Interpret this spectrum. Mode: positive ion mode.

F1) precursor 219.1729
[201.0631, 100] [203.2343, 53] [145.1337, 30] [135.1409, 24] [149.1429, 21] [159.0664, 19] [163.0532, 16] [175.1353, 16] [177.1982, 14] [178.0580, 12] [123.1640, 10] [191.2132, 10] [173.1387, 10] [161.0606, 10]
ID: Tentative composition C15H23O+. This spectrum alone may not be enough to confirm it. Some main peaks are unassigned, so the spectrum may be mixed. Retention 36.8 min.

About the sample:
Sample origin: Mus musculus
Mass spectrometer: LTQ Orbitrap Velos Pro
Sample metadata: method: lipidomics LC-MS/MS positive mode, LTQ Orbitrap Velos Pro; material: lung; time: 1 days
Study: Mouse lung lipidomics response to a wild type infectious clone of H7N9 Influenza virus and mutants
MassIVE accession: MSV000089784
